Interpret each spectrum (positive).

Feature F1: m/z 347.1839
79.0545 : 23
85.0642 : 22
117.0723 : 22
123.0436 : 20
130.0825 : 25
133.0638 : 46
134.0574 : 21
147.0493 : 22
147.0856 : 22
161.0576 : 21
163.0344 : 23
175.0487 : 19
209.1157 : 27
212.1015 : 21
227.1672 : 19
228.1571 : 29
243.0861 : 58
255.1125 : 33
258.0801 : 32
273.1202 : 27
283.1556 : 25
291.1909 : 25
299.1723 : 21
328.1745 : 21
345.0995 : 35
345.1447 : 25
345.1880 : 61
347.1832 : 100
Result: Best ion formula, uncertain: C20H27O5+. This scan alone may not settle the call. Some main peaks are unassigned, so the spectrum may be mixed. Observed at 2.6 min.

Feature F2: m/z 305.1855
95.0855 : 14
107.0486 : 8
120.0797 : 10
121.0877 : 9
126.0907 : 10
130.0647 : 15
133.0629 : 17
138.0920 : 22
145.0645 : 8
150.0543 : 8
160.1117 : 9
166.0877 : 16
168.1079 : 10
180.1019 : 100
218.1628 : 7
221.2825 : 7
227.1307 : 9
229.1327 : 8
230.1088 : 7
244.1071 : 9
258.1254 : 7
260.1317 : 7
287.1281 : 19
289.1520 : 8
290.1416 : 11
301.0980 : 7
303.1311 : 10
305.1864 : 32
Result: Tentative formulas, best first: C17H25N2O3+, score 0.28. Fragments with one fitting formula: 160.1117 C11H14N+, 130.0647 C9H8N+, 95.0855 C7H11+. Observed at 2.6 min.

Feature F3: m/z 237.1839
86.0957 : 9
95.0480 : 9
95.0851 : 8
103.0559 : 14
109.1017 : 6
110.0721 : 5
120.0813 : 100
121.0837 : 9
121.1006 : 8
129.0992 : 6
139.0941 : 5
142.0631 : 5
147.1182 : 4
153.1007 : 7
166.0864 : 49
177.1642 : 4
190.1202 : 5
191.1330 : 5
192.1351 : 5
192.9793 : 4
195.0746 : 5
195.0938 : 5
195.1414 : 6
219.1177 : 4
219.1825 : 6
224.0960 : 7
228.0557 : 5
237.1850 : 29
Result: Fragments with one fitting formula: 121.1006 C9H13+, 95.0851 C7H11+. Observed at 2.6 min.

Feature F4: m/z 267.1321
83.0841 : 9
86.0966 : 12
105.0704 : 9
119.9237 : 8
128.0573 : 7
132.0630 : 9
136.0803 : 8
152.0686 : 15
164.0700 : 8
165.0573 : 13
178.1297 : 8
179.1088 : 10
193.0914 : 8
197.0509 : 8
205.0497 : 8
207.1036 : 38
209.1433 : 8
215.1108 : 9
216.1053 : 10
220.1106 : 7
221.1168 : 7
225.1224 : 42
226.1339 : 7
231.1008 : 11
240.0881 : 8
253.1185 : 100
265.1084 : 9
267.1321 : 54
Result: Losses from the precursor: C2H2O to 225.1224. Fragments with one fitting formula: 86.0966 C5H12N+. Observed at 2.7 min.

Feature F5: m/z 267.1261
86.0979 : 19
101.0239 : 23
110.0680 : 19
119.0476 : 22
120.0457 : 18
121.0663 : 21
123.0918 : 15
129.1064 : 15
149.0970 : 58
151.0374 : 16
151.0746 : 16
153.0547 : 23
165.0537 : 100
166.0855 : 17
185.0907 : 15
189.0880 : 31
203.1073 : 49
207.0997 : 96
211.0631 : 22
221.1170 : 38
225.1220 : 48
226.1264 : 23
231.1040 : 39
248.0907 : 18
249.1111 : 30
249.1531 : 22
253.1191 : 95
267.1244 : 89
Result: Losses from the precursor: 2 H2O to 231.1040, C4H8 to 211.0631. Fragments with one fitting formula: 123.0918 C7H11N2+. Observed at 2.7 min.

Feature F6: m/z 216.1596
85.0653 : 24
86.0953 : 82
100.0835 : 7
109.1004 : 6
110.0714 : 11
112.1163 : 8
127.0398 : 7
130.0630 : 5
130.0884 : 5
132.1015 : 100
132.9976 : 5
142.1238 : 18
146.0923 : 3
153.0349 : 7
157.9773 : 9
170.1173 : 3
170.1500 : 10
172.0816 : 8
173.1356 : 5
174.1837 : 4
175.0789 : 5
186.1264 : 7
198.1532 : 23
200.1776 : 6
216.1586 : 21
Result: Best ion formula, uncertain: C11H22NO3+. This scan alone may not settle the call. Observed at 2.7 min.

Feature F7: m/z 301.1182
84.0829 : 7
119.0869 : 8
120.0814 : 7 C8H10N+ loss of C8H7NO4
150.0393 : 9
166.0725 : 7
167.0724 : 20 C12H9N+•
168.0792 : 25
169.0790 : 11
171.1085 : 8
178.0675 : 11
179.0716 : 10
194.0846 : 11 C13H10N2+•
195.0914 : 84 C13H11N2+ loss of C3H6O4
196.0914 : 13
213.0949 : 13
228.0886 : 8
229.1066 : 7
239.0918 : 29
255.1032 : 8
257.1248 : 14
259.1048 : 8
260.1158 : 7
283.1066 : 10 C16H15N2O3+ loss of H2O
287.1032 : 100 C15H15N2O4+ loss of CH2
288.1009 : 9
299.1025 : 8
299.1910 : 7
301.1157 : 26 C16H17N2O4+ (precursor)
Result: Likely formula C16H16N2O4 ([M+H]+, ion C16H17N2O4+). Observed at 2.8 min.
Ranked candidates for C16H16N2O4 [M+H]+: NPPB, O=C(O)c1cc([N+](=O)[O-])ccc1NCCCc1ccccc1: 10% | COC(=O)c1cc(C)nc(-c2cc(C(=O)OC)cc(C)n2)c1: 8% | none of these: 82%

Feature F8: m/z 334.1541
86.0958 : 5 C5H12N+
91.0540 : 4
105.0409 : 4
115.0521 : 4
117.0687 : 3
120.0805 : 4
124.0761 : 3
129.1029 : 5 C6H13N2O+
130.0645 : 100 C9H8N+
131.0645 : 7
137.0975 : 3
144.0816 : 42 C10H10N+ loss of C10H10N2O2
145.0759 : 5 C9H9N2+ loss of C11H11NO2
146.0560 : 6
154.0673 : 4
160.1362 : 5
188.0710 : 6 C11H10NO2+ loss of C9H10N2
189.0741 : 4
201.0564 : 5
205.0982 : 7
216.0991 : 3
217.0950 : 10
256.0959 : 5
257.1073 : 3
259.1232 : 5 C18H15N2+ loss of C2H5NO2
315.0437 : 3
315.2322 : 6
332.1459 : 4
Result: Likely formula C20H19N3O2 ([M+H]+, ion C20H20N3O2+). This scan alone may not settle the call. Observed at 2.9 min.
Ranked candidates for C20H19N3O2 [M+H]+: O=C(O)C(Cc1c[nH]c2ccccc12)NCc1c[nH]c2ccccc12: 30% | CC1(OC(=O)C(N)Cc2c[nH]c3ccccc23)C=Nc2ccccc21: 4% | none of these: 66%

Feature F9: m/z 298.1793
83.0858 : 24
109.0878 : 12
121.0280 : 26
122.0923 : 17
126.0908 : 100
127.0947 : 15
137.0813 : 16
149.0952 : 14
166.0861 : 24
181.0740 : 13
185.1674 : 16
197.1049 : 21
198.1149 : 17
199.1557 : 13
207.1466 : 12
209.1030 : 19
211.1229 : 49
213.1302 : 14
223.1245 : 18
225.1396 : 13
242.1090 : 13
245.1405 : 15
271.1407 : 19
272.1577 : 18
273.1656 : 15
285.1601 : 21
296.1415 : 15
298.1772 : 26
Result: Fragments with one fitting formula: 83.0858 C6H11+. Observed at 2.9 min.

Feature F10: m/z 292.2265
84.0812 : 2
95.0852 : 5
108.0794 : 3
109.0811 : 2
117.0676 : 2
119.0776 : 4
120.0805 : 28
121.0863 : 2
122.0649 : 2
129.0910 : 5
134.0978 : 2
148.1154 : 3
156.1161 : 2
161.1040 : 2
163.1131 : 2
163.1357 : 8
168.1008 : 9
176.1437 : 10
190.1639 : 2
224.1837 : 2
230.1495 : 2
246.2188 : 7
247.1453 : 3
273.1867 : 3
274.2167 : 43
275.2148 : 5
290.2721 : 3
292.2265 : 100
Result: Tentative formulas, best first: C18H30NO2+, score 0.96. If right, neutral C18H29NO2, [M+H]+. Assuming C18H30NO2+: main product ions: 274.2167 C18H28NO+, 176.1437 C12H18N+, 129.0910 C7H13O2+, 120.0805 C8H10N+, 95.0852 C7H11+, 84.0812 C5H10N+. Losses from the precursor: H2O to 274.2167. Observed at 2.9 min.

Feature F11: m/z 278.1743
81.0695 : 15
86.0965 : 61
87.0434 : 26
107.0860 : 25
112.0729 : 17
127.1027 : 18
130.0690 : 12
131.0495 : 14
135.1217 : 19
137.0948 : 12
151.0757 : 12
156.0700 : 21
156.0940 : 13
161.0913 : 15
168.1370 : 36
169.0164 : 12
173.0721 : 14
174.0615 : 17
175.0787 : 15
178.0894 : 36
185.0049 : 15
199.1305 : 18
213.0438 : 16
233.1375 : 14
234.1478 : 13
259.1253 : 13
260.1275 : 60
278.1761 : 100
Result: Best ion formula, uncertain: C16H24NO3+. Some main peaks are unassigned, so the spectrum may be mixed. Observed at 2.9 min.

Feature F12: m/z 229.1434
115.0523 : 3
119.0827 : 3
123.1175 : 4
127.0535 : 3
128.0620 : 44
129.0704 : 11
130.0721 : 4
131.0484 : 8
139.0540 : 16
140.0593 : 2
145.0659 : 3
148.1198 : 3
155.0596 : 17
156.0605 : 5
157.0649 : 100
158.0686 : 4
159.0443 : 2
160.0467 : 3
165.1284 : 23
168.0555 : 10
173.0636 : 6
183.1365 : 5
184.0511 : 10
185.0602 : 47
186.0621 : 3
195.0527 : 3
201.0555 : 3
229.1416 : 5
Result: Best ion formula, uncertain: C12H21O4+. This scan alone may not settle the call. Observed at 2.9 min.

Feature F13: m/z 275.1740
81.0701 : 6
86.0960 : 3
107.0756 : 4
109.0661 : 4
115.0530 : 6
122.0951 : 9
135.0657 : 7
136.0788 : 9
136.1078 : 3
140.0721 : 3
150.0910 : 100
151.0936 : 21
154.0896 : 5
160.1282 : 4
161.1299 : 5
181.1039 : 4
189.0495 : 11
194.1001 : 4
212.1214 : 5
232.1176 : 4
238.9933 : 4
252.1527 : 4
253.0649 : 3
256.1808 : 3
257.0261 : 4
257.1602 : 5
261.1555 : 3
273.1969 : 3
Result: Fragments with one fitting formula: 150.0910 C9H12NO+, 81.0701 C6H9+. Observed at 3.0 min.

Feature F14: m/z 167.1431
79.0561 : 6
81.0701 : 15 C6H9+ loss of C5H10O
83.0509 : 13
83.0858 : 18 C6H11+ loss of C5H8O
84.0879 : 11
91.0537 : 10 C7H7+ loss of C4H12O
95.0472 : 7
95.0860 : 25 C7H11+ loss of C4H8O
97.0612 : 8
105.0709 : 7
109.0776 : 9
109.1019 : 15 C8H13+ loss of C3H6O
111.0790 : 18
120.0849 : 3
121.1007 : 13 C9H13+ loss of C2H6O
123.0771 : 9
123.1144 : 19
124.0864 : 6
149.1326 : 61 C11H17+ loss of H2O
167.1427 : 100 C11H19O+ (precursor)
Result: The ion is C11H19O+. This scan alone may not settle the call. Observed at 3.1 min.
Ranked candidates: delta-Undecalactone, CCCCCCC1CCCC(=O)O1 as [M+H-H2O]+: 30% | 2-butyl-4-methylcyclohex-2-en-1-one, CCCCC1=CC(C)CCC1=O as [M+H]+: 9% | Dihydrojasmone, CCCCCC1=C(C)CCC1=O as [M+H]+: 7% | none of these: 54%

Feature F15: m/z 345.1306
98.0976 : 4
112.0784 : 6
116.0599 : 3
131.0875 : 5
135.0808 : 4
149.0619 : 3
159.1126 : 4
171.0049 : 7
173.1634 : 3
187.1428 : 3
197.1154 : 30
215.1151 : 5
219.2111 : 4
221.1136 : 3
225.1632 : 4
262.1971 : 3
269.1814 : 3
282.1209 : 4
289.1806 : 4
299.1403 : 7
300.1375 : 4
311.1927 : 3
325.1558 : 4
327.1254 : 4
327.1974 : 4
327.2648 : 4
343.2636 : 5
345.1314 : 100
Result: Best ion formula, uncertain: C17H22NaO6+. Observed at 3.2 min.

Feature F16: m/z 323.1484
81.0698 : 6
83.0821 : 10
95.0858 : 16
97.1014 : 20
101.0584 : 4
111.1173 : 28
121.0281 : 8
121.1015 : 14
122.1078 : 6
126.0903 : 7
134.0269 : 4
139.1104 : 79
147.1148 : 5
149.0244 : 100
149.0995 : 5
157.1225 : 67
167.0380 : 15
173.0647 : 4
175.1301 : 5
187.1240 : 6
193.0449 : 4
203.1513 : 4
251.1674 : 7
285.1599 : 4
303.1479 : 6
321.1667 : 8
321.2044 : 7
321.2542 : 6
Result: Likely formula C17H22O6 ([M+H]+, ion C17H23O6+). Observed at 3.2 min.

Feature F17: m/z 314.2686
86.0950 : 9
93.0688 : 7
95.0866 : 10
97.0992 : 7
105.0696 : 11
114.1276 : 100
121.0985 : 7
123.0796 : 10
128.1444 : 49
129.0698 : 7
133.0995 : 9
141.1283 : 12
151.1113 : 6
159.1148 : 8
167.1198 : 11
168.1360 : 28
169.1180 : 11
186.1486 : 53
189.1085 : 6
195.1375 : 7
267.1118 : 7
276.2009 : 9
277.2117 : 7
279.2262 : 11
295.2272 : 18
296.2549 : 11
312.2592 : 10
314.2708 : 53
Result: Fragments with one fitting formula: 114.1276 C7H16N+, 105.0696 C8H9+. Observed at 3.3 min.

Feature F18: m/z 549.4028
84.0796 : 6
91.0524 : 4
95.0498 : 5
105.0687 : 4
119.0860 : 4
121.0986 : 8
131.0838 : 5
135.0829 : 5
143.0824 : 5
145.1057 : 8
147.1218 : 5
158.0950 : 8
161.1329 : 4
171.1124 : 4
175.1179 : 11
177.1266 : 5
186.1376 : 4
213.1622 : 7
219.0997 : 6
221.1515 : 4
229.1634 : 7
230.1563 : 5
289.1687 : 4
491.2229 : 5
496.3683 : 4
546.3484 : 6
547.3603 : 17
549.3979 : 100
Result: Fragments with one fitting formula: 171.1124 C8H15N2O2+, 161.1329 C12H17+, 119.0860 C9H11+. Observed at 3.3 min.

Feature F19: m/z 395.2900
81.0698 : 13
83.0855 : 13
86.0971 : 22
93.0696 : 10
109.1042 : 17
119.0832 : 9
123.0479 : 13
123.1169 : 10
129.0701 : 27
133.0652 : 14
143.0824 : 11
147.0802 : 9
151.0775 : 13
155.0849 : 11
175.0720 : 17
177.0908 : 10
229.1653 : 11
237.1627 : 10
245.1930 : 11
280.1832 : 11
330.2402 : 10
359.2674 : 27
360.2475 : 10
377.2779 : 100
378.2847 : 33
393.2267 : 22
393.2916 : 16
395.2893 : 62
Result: Best ion formula, uncertain: C22H39N2O4+. Observed at 3.3 min.

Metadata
Species: Homo sapiens
Mass spectrometer: maXis
Preparation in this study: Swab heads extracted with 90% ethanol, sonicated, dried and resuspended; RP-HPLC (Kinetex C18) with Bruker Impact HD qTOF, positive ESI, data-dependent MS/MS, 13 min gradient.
Material: feces (swab extract)
Extract: 90% ethanol
Method: RP C18 LC-MS/MS positive, maXis qTOF
Title: AMG 500 antibiotics 09222016
